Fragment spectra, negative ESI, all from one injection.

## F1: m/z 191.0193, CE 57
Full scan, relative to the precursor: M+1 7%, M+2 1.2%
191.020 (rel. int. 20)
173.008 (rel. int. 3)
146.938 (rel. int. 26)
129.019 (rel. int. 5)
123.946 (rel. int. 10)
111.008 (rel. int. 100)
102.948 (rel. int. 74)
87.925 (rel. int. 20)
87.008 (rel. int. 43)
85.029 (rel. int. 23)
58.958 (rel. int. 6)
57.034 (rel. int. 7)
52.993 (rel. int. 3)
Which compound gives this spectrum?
Composition C6H7O7-; not identified further. A better scan would help confirm this. Elutes at 3.7 min.

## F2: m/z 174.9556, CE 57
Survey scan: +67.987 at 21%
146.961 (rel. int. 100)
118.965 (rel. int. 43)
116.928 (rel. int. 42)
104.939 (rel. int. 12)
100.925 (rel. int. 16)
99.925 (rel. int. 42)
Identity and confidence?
Likely inorganic or metal-containing ion. Elutes at 3.7 min.

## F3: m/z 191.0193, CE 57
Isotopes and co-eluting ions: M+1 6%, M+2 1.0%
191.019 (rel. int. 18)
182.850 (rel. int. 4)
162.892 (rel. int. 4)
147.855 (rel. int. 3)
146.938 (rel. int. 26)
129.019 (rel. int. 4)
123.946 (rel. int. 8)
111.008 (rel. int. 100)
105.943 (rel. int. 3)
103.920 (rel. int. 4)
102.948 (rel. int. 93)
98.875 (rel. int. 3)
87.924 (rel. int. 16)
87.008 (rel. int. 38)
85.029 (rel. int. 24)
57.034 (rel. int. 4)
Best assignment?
Composition C6H7O7-; not identified further. A better scan would help confirm this. Elutes at 3.7 min.

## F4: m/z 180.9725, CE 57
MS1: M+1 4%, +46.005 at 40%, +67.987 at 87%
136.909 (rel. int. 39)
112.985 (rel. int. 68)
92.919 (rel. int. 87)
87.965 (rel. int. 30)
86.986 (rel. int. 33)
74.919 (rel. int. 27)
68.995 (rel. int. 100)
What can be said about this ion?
Likely inorganic or metal-containing ion. Elutes at 3.7 min.

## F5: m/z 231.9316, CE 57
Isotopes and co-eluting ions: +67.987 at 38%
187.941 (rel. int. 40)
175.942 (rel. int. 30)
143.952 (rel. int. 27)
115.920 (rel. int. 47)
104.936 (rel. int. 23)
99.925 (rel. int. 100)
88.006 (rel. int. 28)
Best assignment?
Likely inorganic or metal-containing ion. Elutes at 3.7 min.

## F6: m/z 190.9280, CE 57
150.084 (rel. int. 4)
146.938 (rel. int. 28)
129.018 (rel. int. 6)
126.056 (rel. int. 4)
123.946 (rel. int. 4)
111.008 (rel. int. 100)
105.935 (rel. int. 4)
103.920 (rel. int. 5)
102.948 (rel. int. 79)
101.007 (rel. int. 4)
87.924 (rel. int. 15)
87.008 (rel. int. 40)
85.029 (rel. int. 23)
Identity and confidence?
Likely inorganic or metal-containing ion. The spectrum may be mixed. Elutes at 3.7 min.

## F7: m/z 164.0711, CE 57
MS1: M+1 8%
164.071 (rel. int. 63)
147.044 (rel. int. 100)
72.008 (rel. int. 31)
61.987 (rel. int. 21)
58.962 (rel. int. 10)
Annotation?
Composition C9H10NO2-; not identified further. A better scan would help confirm this. Elutes at 3.7 min.

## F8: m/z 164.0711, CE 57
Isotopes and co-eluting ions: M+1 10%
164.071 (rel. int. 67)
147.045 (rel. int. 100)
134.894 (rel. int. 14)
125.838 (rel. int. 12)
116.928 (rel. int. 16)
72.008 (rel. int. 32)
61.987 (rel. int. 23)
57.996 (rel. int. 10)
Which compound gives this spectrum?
Composition C9H10NO2-; not identified further. A better scan would help confirm this. Elutes at 3.6 min.

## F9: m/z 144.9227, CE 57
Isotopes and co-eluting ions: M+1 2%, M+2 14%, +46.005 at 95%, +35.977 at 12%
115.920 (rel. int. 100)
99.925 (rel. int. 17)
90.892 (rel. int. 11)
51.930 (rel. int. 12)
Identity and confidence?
Likely inorganic or metal-containing ion. Elutes at 3.7 min.

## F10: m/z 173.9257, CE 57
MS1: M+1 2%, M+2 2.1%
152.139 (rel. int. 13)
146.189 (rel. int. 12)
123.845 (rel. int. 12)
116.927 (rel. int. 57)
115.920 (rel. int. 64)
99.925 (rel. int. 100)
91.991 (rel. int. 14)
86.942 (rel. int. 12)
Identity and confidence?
Likely metal adduct ion. Elutes at 3.6 min.

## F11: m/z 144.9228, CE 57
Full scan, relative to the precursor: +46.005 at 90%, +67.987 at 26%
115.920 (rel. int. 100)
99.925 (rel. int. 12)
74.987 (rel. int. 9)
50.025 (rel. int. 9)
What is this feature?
Likely inorganic or metal-containing ion. Elutes at 3.6 min.

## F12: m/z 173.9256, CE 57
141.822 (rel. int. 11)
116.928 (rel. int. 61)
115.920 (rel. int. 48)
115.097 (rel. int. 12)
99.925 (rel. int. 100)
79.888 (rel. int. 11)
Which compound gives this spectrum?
Likely metal adduct ion. Elutes at 3.7 min.

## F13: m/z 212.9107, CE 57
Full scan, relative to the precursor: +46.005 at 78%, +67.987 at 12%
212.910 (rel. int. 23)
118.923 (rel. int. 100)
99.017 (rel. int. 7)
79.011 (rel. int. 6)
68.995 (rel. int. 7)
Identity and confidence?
Likely inorganic or metal-containing ion. A better scan would help confirm this. Elutes at 3.7 min.

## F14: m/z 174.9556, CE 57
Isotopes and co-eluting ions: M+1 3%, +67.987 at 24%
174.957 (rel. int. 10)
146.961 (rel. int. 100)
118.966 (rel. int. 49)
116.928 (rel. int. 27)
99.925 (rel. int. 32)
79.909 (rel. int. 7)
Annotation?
Likely inorganic or metal-containing ion. Elutes at 3.6 min.

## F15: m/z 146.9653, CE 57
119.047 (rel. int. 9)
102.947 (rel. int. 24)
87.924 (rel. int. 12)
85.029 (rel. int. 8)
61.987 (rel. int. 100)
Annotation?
Likely inorganic or metal-containing ion. A better scan would help confirm this. The spectrum may be mixed. Elutes at 3.7 min.

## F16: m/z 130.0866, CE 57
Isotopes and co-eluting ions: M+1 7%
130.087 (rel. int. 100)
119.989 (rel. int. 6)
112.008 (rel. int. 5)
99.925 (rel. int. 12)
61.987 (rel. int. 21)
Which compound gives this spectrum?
Best ion formula, uncertain: C6H12NO2-. Elutes at 3.7 min.

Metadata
Mass spectrometer: Thermo Q Exactive HF hybrid Orbitrap
Sample metadata: run type: blank
Study: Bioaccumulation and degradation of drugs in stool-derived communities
